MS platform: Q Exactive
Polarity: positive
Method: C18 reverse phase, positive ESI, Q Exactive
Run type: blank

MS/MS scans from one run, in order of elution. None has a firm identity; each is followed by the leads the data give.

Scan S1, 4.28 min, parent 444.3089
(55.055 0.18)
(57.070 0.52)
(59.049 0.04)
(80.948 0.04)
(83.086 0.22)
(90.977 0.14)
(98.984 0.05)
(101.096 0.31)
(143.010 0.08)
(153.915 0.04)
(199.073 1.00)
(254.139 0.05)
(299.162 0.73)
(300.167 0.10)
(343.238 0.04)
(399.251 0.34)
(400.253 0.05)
Likely formula C20H43O7P ([M+NH4]+, ion C20H47NO7P+). Likely class: Organic phosphoric acids and derivatives.
Peak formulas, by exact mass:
  55.055 = C4H7+
  57.070 = C4H9+
  83.086 = C6H11+
  98.984 = H4O4P+
  101.096 = C6H13O+
  143.010 = C2H8O5P+
  199.073 = C6H16O5P+
  299.162 = C12H28O6P+ loss of C8H19NO
  399.251 = C18H40O7P+ loss of C2H7N

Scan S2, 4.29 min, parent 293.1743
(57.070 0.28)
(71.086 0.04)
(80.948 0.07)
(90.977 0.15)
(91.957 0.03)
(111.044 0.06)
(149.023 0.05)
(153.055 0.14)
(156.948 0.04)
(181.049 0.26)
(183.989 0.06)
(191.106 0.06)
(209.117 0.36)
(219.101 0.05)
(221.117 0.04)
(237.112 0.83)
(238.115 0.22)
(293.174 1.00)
Tentative composition C17H25O4+.
Peak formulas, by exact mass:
  57.070 = C4H9+
  71.086 = C5H11+
  111.044 = C6H7O2+ loss of C11H18O2
  149.023 = C8H5O3+ loss of C9H20O
  153.055 = C8H9O3+ loss of C9H16O
  181.049 = C9H9O4+ loss of C8H16
  191.106 = C12H15O2+ loss of C5H10O2
  209.117 = C12H17O3+ loss of C5H8O
  219.101 = C13H15O3+ loss of C4H10O
  221.117 = C13H17O3+ loss of C4H8O
  237.112 = C13H17O4+ loss of C4H8
  293.174 = precursor

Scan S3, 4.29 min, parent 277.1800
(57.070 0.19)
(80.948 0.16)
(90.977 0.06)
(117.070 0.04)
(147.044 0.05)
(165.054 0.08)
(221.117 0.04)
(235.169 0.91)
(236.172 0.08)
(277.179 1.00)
Likely formula C17H24O3 ([M+H]+, ion C17H25O3+).
Ranked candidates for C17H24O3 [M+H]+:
  (2,6-ditert-butyl-4-formylphenyl) acetate, CC(=O)Oc1c(C(C)(C)C)cc(C=O)cc1C(C)(C)C, p=0.38
  (2,4-ditert-butyl-6-formylphenyl) acetate, CC(=O)Oc1c(C=O)cc(C(C)(C)C)cc1C(C)(C)C, p=0.05
  (3,6-ditert-butyl-2-formylphenyl) acetate, CC(=O)Oc1c(C(C)(C)C)ccc(C(C)(C)C)c1C=O, p=0.03
  CC(=O)OC=C1C=C(C(C)(C)C)C(=O)C(C(C)(C)C)=C1, p=0.03
  other, p=0.51
Peak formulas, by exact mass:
  57.070 = C4H9+
  117.070 = C9H9+ loss of C8H16O3
  147.044 = C9H7O2+ loss of C8H18O
  165.054 = C9H9O3+ loss of C8H16
  221.117 = C13H17O3+ loss of C4H8
  235.169 = C15H23O2+ loss of C2H2O
  277.179 = precursor

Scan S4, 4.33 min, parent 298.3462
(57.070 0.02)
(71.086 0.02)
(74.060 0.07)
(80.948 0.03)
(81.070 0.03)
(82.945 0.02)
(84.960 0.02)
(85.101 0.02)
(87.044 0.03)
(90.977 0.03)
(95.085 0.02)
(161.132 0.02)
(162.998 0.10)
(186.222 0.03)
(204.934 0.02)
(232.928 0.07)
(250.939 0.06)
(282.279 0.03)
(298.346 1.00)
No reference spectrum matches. No formula scored well. By mass alone: 95.085 C7H11+, 87.044 C4H7O2+, 85.101 C6H13+, 81.070 C6H9+, 74.060 C3H8NO+, 71.086 C5H11+, 57.070 C4H9+.

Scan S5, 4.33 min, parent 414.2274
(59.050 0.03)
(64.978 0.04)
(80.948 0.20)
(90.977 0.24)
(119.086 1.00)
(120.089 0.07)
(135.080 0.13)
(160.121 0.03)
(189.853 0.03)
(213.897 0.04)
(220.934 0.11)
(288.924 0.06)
Tentative composition C24H32NO5+.
Peak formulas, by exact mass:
  119.086 = C9H11+
  135.080 = C9H11O+

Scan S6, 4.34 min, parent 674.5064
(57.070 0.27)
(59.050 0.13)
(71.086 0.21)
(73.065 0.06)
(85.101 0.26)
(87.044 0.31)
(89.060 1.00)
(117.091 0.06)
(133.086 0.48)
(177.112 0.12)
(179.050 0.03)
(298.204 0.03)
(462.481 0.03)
Tentatively CCCCCCCCCCCOCCOCCOCCOCCOCCOCCOCCOCCOCCOCCOCCO or a related isomer (C33H68O12, [M+NH4]+). Likely class: Organooxygen compounds.
Ranked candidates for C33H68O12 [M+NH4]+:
  CCCCCCCCCCCOCCOCCOCCOCCOCCOCCOCCOCCOCCOCCOCCO, p=0.66
  other, p=0.34
Peak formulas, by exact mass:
  57.070 = C4H9+
  59.050 = C3H7O+
  71.086 = C5H11+
  73.065 = C4H9O+
  85.101 = C6H13+
  87.044 = C4H7O2+
  89.060 = C4H9O2+
  117.091 = C6H13O2+
  133.086 = C6H13O3+
  177.112 = C8H17O4+

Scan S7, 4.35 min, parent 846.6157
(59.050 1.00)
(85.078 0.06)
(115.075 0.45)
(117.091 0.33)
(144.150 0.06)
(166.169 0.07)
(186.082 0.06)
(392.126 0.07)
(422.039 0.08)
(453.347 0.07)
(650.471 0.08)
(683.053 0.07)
Tentative composition C42H88NO15+. Likely class: Organooxygen compounds.
Ranked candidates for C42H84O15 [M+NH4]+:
  CC(O)COC(C)COC(C)COC(C)COC(C)COC(C)COC(C)COC(C)COC(C)COC(C)COC(C)COC(C)COC(C)COCC1CO1 (in silico), p=0.07
  CC(CO)OCC(C)OCC(C)OCC(C)OCC(C)OCC(C)OCC(C)OCC(C)OCC(C)OCC(C)OCC(C)OCC(C)OCC(C)OCC1CO1 (in silico), p=0.03
  other, p=0.90
Peak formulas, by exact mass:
  59.050 = C3H7O+
  115.075 = C6H11O2+
  117.091 = C6H13O2+

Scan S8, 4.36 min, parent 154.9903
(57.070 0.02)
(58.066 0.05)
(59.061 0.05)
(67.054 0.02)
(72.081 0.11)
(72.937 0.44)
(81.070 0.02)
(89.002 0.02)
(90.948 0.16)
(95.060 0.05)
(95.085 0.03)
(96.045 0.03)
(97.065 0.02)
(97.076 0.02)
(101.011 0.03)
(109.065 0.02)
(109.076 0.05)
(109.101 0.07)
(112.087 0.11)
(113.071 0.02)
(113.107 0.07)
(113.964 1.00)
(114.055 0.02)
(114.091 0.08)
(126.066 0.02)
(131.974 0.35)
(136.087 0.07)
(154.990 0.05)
Likely inorganic or metal-containing ion.

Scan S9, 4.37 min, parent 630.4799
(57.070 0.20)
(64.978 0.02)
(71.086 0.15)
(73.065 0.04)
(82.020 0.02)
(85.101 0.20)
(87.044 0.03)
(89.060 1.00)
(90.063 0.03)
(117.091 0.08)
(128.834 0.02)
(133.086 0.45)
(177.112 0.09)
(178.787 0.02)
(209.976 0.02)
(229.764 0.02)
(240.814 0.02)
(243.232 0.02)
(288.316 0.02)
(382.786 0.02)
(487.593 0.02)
Tentatively CCCCCCCCCCCOCCOCCOCCOCCOCCOCCOCCOCCOCCOCCO or a related isomer (C31H64O11, [M+NH4]+). Likely class: Organooxygen compounds.
Ranked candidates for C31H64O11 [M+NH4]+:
  CCCCCCCCCCCOCCOCCOCCOCCOCCOCCOCCOCCOCCOCCO, p=0.60
  other, p=0.40
Peak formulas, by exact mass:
  57.070 = C4H9+
  71.086 = C5H11+
  73.065 = C4H9O+
  85.101 = C6H13+
  89.060 = C4H9O2+
  117.091 = C6H13O2+
  133.086 = C6H13O3+
  177.112 = C8H17O4+

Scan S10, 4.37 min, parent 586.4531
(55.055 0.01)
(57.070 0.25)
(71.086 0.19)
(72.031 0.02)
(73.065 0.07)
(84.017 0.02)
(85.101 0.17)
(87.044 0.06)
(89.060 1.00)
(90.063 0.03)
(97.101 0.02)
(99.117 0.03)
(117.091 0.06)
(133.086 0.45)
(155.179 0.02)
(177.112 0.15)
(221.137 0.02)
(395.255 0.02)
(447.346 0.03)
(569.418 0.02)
Tentatively CCCCCCCCCCCOCCOCCOCCOCCOCCOCCOCCOCCOCCO or a related isomer (C29H60O10, [M+NH4]+). Likely class: Organooxygen compounds.
Ranked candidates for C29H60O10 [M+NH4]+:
  CCCCCCCCCCCOCCOCCOCCOCCOCCOCCOCCOCCOCCO, p=0.61
  other, p=0.39
Peak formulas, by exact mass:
  57.070 = C4H9+
  71.086 = C5H11+
  73.065 = C4H9O+
  85.101 = C6H13+
  87.044 = C4H7O2+
  89.060 = C4H9O2+
  117.091 = C6H13O2+
  133.086 = C6H13O3+
  177.112 = C8H17O4+

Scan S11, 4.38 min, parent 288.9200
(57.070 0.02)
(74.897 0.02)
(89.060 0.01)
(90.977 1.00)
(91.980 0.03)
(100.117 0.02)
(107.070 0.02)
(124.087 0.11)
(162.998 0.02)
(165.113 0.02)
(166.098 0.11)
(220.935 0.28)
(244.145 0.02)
Likely inorganic or metal-containing ion.

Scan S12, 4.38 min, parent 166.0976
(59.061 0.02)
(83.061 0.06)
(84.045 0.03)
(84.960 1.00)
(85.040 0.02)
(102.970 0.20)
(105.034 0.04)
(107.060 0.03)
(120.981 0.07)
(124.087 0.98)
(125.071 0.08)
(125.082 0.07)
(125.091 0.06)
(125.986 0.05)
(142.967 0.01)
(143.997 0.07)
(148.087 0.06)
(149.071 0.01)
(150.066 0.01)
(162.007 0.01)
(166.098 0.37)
Tentative composition C8H12N3O+.

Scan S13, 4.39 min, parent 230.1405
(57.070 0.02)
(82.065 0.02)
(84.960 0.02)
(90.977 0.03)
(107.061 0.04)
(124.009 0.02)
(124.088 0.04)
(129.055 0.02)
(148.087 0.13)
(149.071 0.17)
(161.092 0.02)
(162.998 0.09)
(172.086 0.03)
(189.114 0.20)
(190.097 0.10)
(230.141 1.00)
Tentative composition C12H16N5+.

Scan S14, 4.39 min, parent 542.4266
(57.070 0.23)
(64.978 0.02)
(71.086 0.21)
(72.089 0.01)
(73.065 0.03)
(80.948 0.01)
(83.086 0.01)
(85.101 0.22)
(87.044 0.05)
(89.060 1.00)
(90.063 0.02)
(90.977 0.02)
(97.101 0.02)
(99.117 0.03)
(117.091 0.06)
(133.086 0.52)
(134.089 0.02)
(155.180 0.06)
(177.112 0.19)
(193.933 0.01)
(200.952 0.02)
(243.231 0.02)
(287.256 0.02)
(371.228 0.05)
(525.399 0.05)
Tentatively CCCCCCCCCCCOCCOCCOCCOCCOCCOCCOCCOCCO or a related isomer (C27H56O9, [M+NH4]+). Likely class: Organooxygen compounds.
Ranked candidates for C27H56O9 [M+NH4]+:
  CCCCCCCCCCCOCCOCCOCCOCCOCCOCCOCCOCCO, p=0.61
  other, p=0.39
Peak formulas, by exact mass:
  57.070 = C4H9+
  71.086 = C5H11+
  85.101 = C6H13+
  87.044 = C4H7O2+
  89.060 = C4H9O2+
  117.091 = C6H13O2+
  133.086 = C6H13O3+
  155.180 = C11H23+
  177.112 = C8H17O4+
  371.228 = C16H35O9+ loss of C11H25N
  525.399 = C27H57O9+ loss of NH3

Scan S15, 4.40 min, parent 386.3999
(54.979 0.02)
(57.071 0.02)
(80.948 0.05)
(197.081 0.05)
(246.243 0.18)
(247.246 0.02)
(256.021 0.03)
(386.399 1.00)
Tentative composition C24H52NO2+. A better scan would help confirm this.
Ranked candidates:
  lignoceric acid, CCCCCCCCCCCCCCCCCCCCCCCC(=O)O as [M+NH4]+, p=0.28
  didecyl-(2,3-dihydroxypropyl)-methylazanium, CCCCCCCCCC[N+](C)(CCCCCCCCCC)CC(O)CO as [M]+, p=0.04
  other, p=0.68
Peak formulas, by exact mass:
  57.071 = C4H9+
  246.243 = C14H32NO2+ loss of C10H20
  386.399 = precursor
